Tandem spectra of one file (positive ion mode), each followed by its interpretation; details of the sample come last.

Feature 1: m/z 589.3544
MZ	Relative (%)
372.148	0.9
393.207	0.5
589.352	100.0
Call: Ion formula C28H54NaO11+; adduct and structure open. Another ion of the same compound would help confirm this. Retention 454 s.

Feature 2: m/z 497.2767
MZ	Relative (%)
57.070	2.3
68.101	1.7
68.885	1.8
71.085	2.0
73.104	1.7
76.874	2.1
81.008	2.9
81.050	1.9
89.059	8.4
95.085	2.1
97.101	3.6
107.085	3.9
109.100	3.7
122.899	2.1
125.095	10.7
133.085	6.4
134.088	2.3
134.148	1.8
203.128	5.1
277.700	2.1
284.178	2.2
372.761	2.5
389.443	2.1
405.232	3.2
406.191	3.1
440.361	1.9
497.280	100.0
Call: Low-mass fragments fit 133.085 C6H13O3+, 109.100 C8H13+, 107.085 C8H11+, 97.101 C7H13+, 95.085 C7H11+, 89.059 C4H9O2+, 71.085 C5H11+, 57.070 C4H9+. Possible markers: 133.085 (polyethylene glycol unit), 89.059 (polyethylene glycol unit). Retention 676 s.

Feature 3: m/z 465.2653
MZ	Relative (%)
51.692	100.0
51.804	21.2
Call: Ion formula probably C20H42NaO10+. Another ion of the same compound would help confirm this. Retention 246 s.

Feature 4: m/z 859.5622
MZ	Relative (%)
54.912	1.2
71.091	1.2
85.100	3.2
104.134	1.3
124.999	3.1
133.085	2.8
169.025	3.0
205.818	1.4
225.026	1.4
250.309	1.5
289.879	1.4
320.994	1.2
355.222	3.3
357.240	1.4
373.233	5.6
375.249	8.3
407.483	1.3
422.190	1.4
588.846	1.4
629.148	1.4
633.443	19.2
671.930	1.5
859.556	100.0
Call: Low-mass fragments fit 133.085 C6H13O3+, 85.100 C6H13+. Retention 801 s.

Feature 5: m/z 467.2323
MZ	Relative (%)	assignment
71.085	6.7	C5H11+
327.075	100.0	C18H16O4P+
397.153	83.2	C23H26O4P+ (loss of C5H10)
467.230	29.8	precursor
Call: Ion formula probably C28H36O4P+. Estimated probability 0.68. Retention 659 s.

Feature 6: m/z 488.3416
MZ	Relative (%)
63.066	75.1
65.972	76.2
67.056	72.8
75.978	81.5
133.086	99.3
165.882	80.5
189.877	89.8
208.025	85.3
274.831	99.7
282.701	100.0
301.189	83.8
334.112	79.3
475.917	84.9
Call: Ion formula C22H50NO10+; adduct and structure open. A better scan would help confirm this. Retention 329 s.

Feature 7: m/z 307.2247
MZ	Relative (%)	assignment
81.069	8.8	C6H9+
85.100	16.7	C6H13+
95.048	16.5	C6H7O+
95.084	14.6	C7H11+
107.084	4.9	C8H11+
109.100	4.6	C8H13+
113.095	18.7	C7H13O+
119.084	7.3	C9H11+
121.100	5.5	C9H13+
123.079	16.9	C8H11O+
125.095	5.2	C8H13O+
133.100	4.7	C10H13+
135.079	4.1	C9H11O+
137.095	5.3	C9H13O+
145.100	10.7	C11H13+
147.079	10.0	C10H11O+
149.095	9.4	C10H13O+
151.110	19.2	C10H15O+
155.105	9.5	C9H15O2+
159.115	6.4	C12H15+
163.110	46.4	C11H15O+
165.126	100.0	C11H17O+
166.129	4.2
177.126	9.4	C12H17O+
179.142	5.5	C12H19O+
187.110	5.6
191.141	6.5	C13H19O+
193.121	4.6	C12H17O2+
205.120	8.7	C13H17O2+
229.193	5.3	C17H25+ (loss of C2H6O3)
237.146	10.0	C14H21O3+ (loss of C5H10)
247.204	12.0	C17H27O+ (loss of C2H4O2)
257.188	11.2	C18H25O+ (loss of CH6O2)
275.198	60.0	C18H27O2+ (loss of CH4O)
276.202	4.7
307.225	49.5	precursor
Call: Likely formula C19H30O3 ([M+H]+, ion C19H31O3+). Class: Fatty Acyls. Estimated probability 0.77. Retention 636 s.

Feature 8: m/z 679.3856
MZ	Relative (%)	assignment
55.955	1.0
69.068	1.0
85.081	1.0
87.043	5.0	C4H7O2+
89.059	24.8	C4H9O2+
107.069	1.2	C4H11O3+
107.106	1.2
112.990	1.3
130.085	1.1
131.069	1.8	C6H11O3+
133.085	22.2	C6H13O3+
156.099	1.0
177.111	2.6	C8H17O4+
184.072	4.3	C9H12O4+•
197.114	1.1	C9H18NaO3+
207.134	1.0	C11H20NaO2+
221.117	1.8
229.119	1.1
236.840	1.1
239.915	1.0
245.917	1.0
265.143	2.6	C15H21O4+
305.154	1.3	C12H26NaO7+
305.674	1.0
309.126	3.9	C23H17O+
349.179	3.1	C14H30NaO8+
380.712	1.1
393.206	1.3	C16H34NaO9+
412.057	1.1
437.233	1.9
485.742	1.2
505.500	1.0
620.533	1.2
679.384	100.0	precursor
Call: Ion formula probably C31H60NaO14+. Another ion of the same compound would help confirm this. Estimated probability 0.76. Retention 404 s.

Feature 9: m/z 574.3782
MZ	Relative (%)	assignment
66.990	3.8
70.037	3.8
71.049	3.7
72.894	4.1
79.973	3.4
89.059	36.5	C4H9O2+
96.098	3.6
104.905	4.2
115.075	61.2	C6H11O2+
117.054	15.3	C5H9O3+
117.069	14.8	C9H9+
133.085	41.7	C6H13O3+
139.075	4.0	C8H11O2+
152.106	10.2	C9H14NO+
157.085	10.1	C8H13O3+
159.064	4.8	C7H11O4+
169.121	29.3	C10H17O2+
177.111	10.7	C8H17O4+
178.085	33.3	C10H12NO2+
184.072	10.6	C9H12O4+•
187.132	100.0	C10H19O3+
217.249	4.2
229.911	4.3
246.221	3.9
320.874	9.8
337.901	11.0
349.940	4.3
379.911	8.6
453.965	4.9
455.750	4.1
482.656	4.8
492.599	7.0
Call: Ion formula C26H56NO12+; adduct and structure open. Class: Fatty Acyls. A better scan would help confirm this. Estimated probability 0.98. Retention 340 s.

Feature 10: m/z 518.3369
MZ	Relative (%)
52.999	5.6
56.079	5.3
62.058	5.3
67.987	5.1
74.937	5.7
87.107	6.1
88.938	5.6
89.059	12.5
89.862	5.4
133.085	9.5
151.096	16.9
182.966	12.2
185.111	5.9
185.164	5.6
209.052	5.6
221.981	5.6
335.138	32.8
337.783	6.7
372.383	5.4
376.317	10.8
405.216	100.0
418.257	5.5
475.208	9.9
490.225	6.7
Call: Low-mass fragments fit 133.085 C6H13O3+, 89.059 C4H9O2+. Retention 676 s.

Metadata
Source given for the study: environmental samples
Instrument: LTQ Orbitrap Elite
Run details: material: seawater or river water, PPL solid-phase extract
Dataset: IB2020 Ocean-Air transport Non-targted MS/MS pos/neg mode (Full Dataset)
